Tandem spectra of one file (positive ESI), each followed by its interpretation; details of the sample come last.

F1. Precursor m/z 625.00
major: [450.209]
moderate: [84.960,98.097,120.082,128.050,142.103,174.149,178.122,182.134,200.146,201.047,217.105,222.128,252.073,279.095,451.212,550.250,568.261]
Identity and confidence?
Reads as inorganic or metal-containing ion. A better scan would help confirm this. (p = 0.78). RT 138 s.

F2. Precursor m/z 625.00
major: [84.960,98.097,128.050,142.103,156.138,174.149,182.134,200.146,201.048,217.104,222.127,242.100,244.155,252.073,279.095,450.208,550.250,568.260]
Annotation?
Reads as inorganic or metal-containing ion. A better scan would help confirm this. (p = 0.78). RT 139 s.

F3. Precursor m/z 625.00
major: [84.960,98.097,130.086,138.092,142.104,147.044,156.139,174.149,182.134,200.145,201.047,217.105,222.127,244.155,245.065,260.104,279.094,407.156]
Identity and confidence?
Reads as inorganic or metal-containing ion. A better scan would help confirm this. (p = 0.78). RT 141 s.

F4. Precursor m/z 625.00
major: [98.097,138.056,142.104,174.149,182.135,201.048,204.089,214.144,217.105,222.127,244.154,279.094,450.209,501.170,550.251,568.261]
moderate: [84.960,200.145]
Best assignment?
Reads as inorganic or metal-containing ion. A better scan would help confirm this. (p = 0.78). RT 136 s.

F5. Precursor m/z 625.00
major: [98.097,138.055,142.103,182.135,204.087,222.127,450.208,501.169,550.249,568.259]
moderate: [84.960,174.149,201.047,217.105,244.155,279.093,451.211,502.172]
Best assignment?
Reads as inorganic or metal-containing ion. A better scan would help confirm this. (p = 0.78). RT 137 s.

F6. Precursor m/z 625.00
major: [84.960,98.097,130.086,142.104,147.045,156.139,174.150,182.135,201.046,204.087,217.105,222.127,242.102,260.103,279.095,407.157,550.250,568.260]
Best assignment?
Reads as inorganic or metal-containing ion. A better scan would help confirm this. (p = 0.78). RT 140 s.

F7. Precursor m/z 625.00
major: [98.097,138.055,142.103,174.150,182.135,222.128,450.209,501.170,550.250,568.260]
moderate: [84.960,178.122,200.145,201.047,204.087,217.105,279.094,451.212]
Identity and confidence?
Reads as inorganic or metal-containing ion. A better scan would help confirm this. (p = 0.78). RT 138 s.

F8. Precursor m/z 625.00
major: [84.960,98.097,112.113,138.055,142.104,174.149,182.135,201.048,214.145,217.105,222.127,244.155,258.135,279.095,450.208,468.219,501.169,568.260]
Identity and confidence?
Reads as inorganic or metal-containing ion. A better scan would help confirm this. (p = 0.78). RT 136 s.

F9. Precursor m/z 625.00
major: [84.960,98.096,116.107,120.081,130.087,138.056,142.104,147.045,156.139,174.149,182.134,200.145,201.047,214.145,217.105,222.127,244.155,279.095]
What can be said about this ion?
Reads as inorganic or metal-containing ion. A better scan would help confirm this. (p = 0.78). RT 141 s.

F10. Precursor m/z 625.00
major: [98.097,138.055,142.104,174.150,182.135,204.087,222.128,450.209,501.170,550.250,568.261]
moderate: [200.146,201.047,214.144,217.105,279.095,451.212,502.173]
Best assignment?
Reads as inorganic or metal-containing ion. A better scan would help confirm this. (p = 0.78). RT 137 s.

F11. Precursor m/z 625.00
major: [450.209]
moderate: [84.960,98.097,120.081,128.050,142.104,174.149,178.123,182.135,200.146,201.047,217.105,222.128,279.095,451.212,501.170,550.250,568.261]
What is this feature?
Reads as inorganic or metal-containing ion. A better scan would help confirm this. (p = 0.78). RT 138 s.

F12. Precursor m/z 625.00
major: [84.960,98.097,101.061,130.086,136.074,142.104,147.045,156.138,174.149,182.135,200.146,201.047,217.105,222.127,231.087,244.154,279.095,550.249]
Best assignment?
Reads as inorganic or metal-containing ion. A better scan would help confirm this. (p = 0.78). RT 141 s.

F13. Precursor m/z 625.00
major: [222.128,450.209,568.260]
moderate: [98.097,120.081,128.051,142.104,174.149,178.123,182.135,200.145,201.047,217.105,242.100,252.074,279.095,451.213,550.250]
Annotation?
Reads as inorganic or metal-containing ion. A better scan would help confirm this. (p = 0.78). RT 139 s.

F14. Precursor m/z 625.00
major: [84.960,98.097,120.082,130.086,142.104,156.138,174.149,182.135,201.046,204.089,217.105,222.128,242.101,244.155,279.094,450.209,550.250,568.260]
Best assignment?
Reads as inorganic or metal-containing ion. A better scan would help confirm this. (p = 0.78). RT 140 s.

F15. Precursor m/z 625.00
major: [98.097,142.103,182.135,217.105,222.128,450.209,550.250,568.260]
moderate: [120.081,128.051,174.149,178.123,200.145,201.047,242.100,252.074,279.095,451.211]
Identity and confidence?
Reads as inorganic or metal-containing ion. A better scan would help confirm this. (p = 0.78). RT 139 s.

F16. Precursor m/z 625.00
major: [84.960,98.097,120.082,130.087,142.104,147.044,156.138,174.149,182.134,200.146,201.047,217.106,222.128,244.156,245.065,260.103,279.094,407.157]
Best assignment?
Reads as inorganic or metal-containing ion. A better scan would help confirm this. (p = 0.78). RT 140 s.

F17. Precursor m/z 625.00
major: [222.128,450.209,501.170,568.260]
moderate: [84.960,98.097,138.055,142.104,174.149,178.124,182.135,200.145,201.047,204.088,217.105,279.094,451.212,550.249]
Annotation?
Reads as inorganic or metal-containing ion. A better scan would help confirm this. (p = 0.78). RT 138 s.

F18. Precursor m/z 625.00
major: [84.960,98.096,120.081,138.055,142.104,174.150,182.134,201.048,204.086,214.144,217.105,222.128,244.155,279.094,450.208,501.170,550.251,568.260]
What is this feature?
Reads as inorganic or metal-containing ion. A better scan would help confirm this. (p = 0.78). RT 136 s.

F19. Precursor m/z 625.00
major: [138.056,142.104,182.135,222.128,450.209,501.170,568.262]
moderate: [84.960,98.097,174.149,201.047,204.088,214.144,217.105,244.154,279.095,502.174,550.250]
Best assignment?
Reads as inorganic or metal-containing ion. A better scan would help confirm this. (p = 0.78). RT 137 s.

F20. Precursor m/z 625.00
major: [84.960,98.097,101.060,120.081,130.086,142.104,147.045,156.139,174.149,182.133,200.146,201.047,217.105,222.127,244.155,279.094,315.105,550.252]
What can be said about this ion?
Reads as inorganic or metal-containing ion. A better scan would help confirm this. (p = 0.78). RT 142 s.

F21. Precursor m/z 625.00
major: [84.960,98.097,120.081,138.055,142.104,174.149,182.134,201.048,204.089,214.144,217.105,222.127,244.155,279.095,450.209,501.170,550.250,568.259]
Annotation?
Reads as inorganic or metal-containing ion. A better scan would help confirm this. (p = 0.78). RT 136 s.

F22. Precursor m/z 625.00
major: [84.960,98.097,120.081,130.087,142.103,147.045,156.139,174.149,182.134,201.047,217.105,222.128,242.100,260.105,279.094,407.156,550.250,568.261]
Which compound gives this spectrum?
Reads as inorganic or metal-containing ion. A better scan would help confirm this. (p = 0.78). RT 140 s.

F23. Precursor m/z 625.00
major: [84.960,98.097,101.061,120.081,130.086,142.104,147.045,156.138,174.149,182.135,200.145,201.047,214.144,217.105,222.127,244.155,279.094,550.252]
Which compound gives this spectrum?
Reads as inorganic or metal-containing ion. A better scan would help confirm this. (p = 0.78). RT 142 s.

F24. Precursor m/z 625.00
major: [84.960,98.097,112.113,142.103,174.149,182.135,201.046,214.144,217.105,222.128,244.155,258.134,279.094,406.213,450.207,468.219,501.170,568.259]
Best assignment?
Reads as inorganic or metal-containing ion. A better scan would help confirm this. (p = 0.78). RT 135 s.

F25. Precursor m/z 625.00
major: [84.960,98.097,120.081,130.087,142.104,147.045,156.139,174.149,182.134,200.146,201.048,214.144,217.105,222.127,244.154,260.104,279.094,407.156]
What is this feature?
Reads as inorganic or metal-containing ion. A better scan would help confirm this. (p = 0.78). RT 141 s.

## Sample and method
Source given for the study: cover crops
This injection: material: root exudate; setting: hydroponic; method: UPLC T3 column, positive mode, Q-TOF DIA
Project: CoverCrop RootExudates LCMS/MS DIA
